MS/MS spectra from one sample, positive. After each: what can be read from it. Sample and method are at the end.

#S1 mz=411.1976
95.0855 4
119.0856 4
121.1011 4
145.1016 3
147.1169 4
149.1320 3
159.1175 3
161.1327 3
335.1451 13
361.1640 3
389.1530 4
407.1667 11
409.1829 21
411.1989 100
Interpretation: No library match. No confident formula. Fragments with one fitting formula: 161.1327 C12H17+, 159.1175 C12H15+, 149.1320 C11H17+, 147.1169 C11H15+, 145.1016 C11H13+, 121.1011 C9H13+, 119.0856 C9H11+, 95.0855 C7H11+. RT 5.8 min.

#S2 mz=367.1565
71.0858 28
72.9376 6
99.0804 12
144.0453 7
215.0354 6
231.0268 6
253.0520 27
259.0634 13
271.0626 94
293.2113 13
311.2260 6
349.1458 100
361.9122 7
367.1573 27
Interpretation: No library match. Formula candidates: C22H24ClN2O+ (score 0.82, explains 63%). If right, neutral C22H23ClN2O, [M+H]+. Under C22H24ClN2O+: fragment formulas: 349.1458 C22H22ClN2+, 271.0626 C15H12ClN2O+, 259.0634 C14H12ClN2O+, 253.0520 C15H10ClN2+, 144.0453 C9H6NO+, 99.0804 C6H11O+, 71.0858 C5H11+. Losses from the precursor: H2O to 349.1458. RT 5.5 min.

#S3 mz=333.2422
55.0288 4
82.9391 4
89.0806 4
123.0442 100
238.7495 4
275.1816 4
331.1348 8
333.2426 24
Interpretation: Tentative composition C21H33O3+. Confidence 0.88. RT 6.3 min.
Peak assignments: 333.2426: C21H33O3+ (precursor); 123.0442: C7H7O2+
Ranked candidates for C21H32O3 [M+H]+: 15% CC1(C)CCCC2(C)C1CCC(C)(O)C2Cc1ccc(O)c(O)c1; 4% CC1(C)CCCC2(C)C1CCC(C)(O)C2Cc1cc(O)ccc1O; 3% CC1(C)CCCC2(C)C1CCC(C)(O)C2Cc1cccc(O)c1O; 78% something else

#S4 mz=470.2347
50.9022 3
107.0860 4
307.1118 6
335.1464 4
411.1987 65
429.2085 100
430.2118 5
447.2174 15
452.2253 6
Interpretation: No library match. Formula candidates: C18H36N3O11+ (score 0.36, explains 70%). RT 5.8 min.

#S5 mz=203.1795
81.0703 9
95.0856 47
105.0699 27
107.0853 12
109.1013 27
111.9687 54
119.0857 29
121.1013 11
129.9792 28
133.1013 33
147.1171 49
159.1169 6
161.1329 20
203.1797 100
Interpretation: The ion is C15H23+. Confidence 1.00. RT 6.3 min.
Peak assignments: 203.1797: C15H23+ (precursor); 161.1329: C12H17+ loss of C3H6; 159.1169: C12H15+ loss of C3H8; 147.1171: C11H15+ loss of C4H8; 133.1013: C10H13+ loss of C5H10; 121.1013: C9H13+ loss of C6H10; 119.0857: C9H11+ loss of C6H12; 109.1013: C8H13+ loss of C7H10; 107.0853: C8H11+ loss of C7H12; 105.0699: C8H9+ loss of C7H14; 95.0856: C7H11+ loss of C8H12; 81.0703: C6H9+ loss of C9H14

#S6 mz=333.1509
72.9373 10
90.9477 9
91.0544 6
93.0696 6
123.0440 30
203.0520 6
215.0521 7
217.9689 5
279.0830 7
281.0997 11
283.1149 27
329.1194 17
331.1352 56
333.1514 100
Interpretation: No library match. No confident formula. Fragments with one fitting formula: 123.0440 C7H7O2+, 93.0696 C7H9+, 91.0544 C7H7+. RT 6.3 min.

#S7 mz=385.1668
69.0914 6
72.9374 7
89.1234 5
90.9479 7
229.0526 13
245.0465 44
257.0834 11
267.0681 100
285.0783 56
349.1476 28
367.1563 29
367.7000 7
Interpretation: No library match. Formula candidates: C20H22FN4O3+ (score 0.26, explains 67%). Losses from the precursor: H2O to 367.1563. RT 4.4 min.

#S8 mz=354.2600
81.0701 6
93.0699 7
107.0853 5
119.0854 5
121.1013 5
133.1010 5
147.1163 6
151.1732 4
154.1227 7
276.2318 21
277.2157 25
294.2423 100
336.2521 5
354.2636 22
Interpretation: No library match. No confident formula. Fragments with one fitting formula: 154.1227 C9H16NO+, 147.1163 C11H15+, 121.1013 C9H13+, 119.0854 C9H11+, 107.0853 C8H11+, 93.0699 C7H9+, 81.0701 C6H9+. RT 5.6 min.

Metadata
Species: Mus musculus
Mass spectrometer: Q Exactive
Time: day -1
Material: feces
Method: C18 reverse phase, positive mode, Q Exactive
Social defeat: SD
Treatment: vehicle (borate-buffered saline)
Strain: C57BL/6N
Latitude and longitude as deposited: 40.10 N, 107.25 W
Setting: normal light:dark cycle
Title: ONR Primary - Stool
Tags: GNPS, stool, sleep, metabolomics
